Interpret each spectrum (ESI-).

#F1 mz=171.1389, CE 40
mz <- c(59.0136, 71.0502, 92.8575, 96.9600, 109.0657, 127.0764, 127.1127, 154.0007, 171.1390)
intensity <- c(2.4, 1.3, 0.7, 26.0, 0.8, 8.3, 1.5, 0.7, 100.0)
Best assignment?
C10H19O2-; most likely C10H20O2 as [M-H]-. No structure assigned. Eluted at 22 s.

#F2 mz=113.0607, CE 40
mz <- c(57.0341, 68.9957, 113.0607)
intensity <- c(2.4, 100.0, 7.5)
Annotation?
C6H9O2-; most likely C6H10O2 as [M-H]-. No structure assigned. Some main peaks are unassigned, so the spectrum may be mixed. The spectrum may be mixed. Eluted at 21 s.

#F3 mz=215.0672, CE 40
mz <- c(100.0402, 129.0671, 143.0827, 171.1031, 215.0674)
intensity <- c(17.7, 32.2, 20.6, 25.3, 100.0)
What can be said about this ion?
C8H11N2O5-; most likely C8H12N2O5 as [M-H]-. No structure assigned. Likely class: Carboxylic acids and derivatives. Confidence 0.80. Eluted at 23 s.
Annotated peaks: 100.0402 C4H6NO2-; 129.0671 C5H9N2O2- loss of C3H2O3; 143.0827 C6H11N2O2- loss of C2O3; 215.0674 C8H11N2O5- (precursor)

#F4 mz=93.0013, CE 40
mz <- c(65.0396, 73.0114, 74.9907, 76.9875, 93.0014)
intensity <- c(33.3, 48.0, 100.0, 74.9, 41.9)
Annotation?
Tentative composition C2H5O2S-. This ion alone may not settle the call. The spectrum may be mixed. Eluted at 24 s.

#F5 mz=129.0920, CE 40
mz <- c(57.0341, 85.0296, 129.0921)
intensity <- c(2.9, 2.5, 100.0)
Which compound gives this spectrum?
C7H13O2-; most likely C7H14O2 as [M-H]-. No structure assigned. This scan alone may not settle the call. Confidence 0.92. Eluted at 22 s.
Annotated peaks: 57.0341 C3H5O- loss of C4H8O; 85.0296 C4H5O2- loss of C3H8; 129.0921 C7H13O2- (precursor)

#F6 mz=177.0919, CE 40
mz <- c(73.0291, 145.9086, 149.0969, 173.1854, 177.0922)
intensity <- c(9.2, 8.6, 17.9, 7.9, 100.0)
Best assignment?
C11H13O2-; most likely C11H14O2 as [M-H]-. No structure assigned. Confidence 0.83. Eluted at 23 s.
Annotated peaks: 73.0291 C3H5O2-; 149.0969 C10H13O- loss of CO; 177.0922 C11H13O2- (precursor)

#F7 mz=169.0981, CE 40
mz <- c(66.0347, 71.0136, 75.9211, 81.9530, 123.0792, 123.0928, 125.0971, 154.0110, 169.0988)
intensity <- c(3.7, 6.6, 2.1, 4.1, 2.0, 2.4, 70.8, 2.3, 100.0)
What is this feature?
The ion is C8H13N2O2-. Eluted at 23 s.

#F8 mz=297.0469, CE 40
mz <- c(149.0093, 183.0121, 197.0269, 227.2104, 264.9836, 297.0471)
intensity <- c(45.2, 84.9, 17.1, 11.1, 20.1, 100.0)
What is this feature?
Tentative composition C10H17O6S2-. Confidence 0.60. The spectrum may be mixed. Eluted at 22 s.
Annotated peaks: 183.0121 C8H7O3S-; 197.0269 C9H9O3S-; 297.0471 C10H17O6S2- (precursor)

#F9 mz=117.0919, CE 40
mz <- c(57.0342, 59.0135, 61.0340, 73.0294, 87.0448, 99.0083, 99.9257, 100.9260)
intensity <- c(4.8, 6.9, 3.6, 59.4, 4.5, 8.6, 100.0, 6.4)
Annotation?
C6H13O2-; most likely C6H14O2 as [M-H]-. No structure assigned. The spectrum may be mixed. Eluted at 22 s.

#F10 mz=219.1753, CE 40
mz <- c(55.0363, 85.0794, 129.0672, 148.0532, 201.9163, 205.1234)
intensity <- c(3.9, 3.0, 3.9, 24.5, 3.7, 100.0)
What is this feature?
Tentative composition C15H23O-. Some main peaks are unassigned, so the spectrum may be mixed. Eluted at 25 s.

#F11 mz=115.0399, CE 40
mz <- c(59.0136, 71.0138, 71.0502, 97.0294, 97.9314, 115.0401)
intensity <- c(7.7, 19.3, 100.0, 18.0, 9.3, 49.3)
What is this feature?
C5H7O3-; most likely C5H8O3 as [M-H]-. No structure assigned. Confidence 0.88. The spectrum may be mixed. Eluted at 23 s.
Annotated peaks: 59.0136 C2H3O2- loss of C3H4O; 71.0138 C3H3O2- loss of C2H4O; 71.0502 C4H7O- loss of CO2; 97.0294 C5H5O2- loss of H2O; 115.0401 C5H7O3- (precursor)
Chance of each structure for C5H8O3 [M-H]-: Levulinic acid, CC(=O)CCC(=O)O: 15%; 2-Oxopentanoic acid, CCCC(=O)C(=O)O: 3%; not listed: 82%

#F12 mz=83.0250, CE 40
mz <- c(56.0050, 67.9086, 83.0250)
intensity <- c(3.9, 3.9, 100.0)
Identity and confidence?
The ion is C3H3N2O-. This scan alone may not settle the call. Eluted at 23 s.

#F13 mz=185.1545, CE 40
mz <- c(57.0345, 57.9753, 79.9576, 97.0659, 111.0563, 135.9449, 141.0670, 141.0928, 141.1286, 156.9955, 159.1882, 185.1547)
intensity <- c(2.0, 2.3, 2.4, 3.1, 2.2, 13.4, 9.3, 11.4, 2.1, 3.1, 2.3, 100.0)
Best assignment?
C11H21O2-; most likely C11H22O2 as [M-H]-. No structure assigned. The spectrum may be mixed. Eluted at 25 s.

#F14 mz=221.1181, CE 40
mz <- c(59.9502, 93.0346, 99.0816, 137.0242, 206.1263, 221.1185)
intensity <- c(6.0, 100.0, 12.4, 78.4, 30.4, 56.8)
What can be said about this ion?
Tentatively Hexyl salicylate, CCCCCCOC(=O)c1ccccc1O or a related isomer (C13H18O3, [M-H]-). Likely class: Benzene and substituted derivatives. Confidence 0.51. The spectrum may be mixed. Eluted at 22 s.
Annotated peaks: 93.0346 C6H5O-; 99.0816 C6H11O-; 137.0242 C7H5O3- loss of C6H12; 221.1185 C13H17O3- (precursor)
Chance of each structure for C13H18O3 [M-H]-: Hexyl salicylate, CCCCCCOC(=O)c1ccccc1O: 39%; not listed: 61%

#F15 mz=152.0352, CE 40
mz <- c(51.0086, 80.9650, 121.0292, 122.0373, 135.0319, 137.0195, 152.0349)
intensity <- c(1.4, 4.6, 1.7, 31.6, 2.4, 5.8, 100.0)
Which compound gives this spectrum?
C7H6NO3-; most likely C7H7NO3 as [M-H]-. No structure assigned. Eluted at 25 s.

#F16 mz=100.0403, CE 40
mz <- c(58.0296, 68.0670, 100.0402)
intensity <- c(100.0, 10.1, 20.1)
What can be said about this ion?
C4H6NO2-; most likely C4H7NO2 as [M-H]-. No structure assigned. This scan alone may not settle the call. Confidence 0.85. Eluted at 23 s.
Annotated peaks: 58.0296 C2H4NO- loss of C2H2O; 100.0402 C4H6NO2- (precursor)
Chance of each structure for C4H7NO2 [M-H]-: C=C(O)CC(N)=O (in silico): 9%; Acetoacetamide, CC(=O)CC(N)=O: 7%; not listed: 84%

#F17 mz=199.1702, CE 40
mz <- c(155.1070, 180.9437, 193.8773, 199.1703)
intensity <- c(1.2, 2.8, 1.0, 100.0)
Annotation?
The ion is C12H23O2-. Eluted at 23 s.

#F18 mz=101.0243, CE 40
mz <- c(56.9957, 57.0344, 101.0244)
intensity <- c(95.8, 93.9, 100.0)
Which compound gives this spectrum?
The ion is C4H5O3-. This scan alone may not settle the call. The spectrum may be mixed. Eluted at 26 s.

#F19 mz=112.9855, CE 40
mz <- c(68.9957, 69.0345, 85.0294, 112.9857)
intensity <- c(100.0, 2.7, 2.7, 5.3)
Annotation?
Tentatively Trifluoroacetic acid, O=C(O)C(F)(F)F or a related isomer (C2HF3O2, [M-H]-). Confidence 0.52. Eluted at 23 s.
Annotated peaks: 68.9957 CF3- loss of CO2; 112.9857 C2F3O2- (precursor)
Chance of each structure for C2HF3O2 [M-H]-: Trifluoroacetic acid, O=C(O)C(F)(F)F: 49%; not listed: 51%

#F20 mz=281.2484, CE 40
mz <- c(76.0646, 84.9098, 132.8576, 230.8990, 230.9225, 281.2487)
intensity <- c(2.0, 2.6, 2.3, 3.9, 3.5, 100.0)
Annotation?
The ion is C18H33O2-. Eluted at 26 s.

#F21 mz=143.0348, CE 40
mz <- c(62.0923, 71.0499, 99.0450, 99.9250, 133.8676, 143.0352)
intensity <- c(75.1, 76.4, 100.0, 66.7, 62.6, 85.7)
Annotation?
The ion is C6H7O4-. The spectrum may be mixed. Eluted at 21 s.

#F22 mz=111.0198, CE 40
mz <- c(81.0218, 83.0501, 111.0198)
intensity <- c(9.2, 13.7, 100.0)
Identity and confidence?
C4H3N2O2-; most likely C4H4N2O2 as [M-H]-. No structure assigned. The spectrum may be mixed. Eluted at 21 s.

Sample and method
Instrument: Thermo Q Exactive HF-X Orbitrap
Study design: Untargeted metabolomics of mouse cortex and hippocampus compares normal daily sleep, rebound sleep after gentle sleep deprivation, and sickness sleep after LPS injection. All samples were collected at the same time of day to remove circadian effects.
Run type: pooled QC
Method: data-dependent MS/MS, negative mode
Sample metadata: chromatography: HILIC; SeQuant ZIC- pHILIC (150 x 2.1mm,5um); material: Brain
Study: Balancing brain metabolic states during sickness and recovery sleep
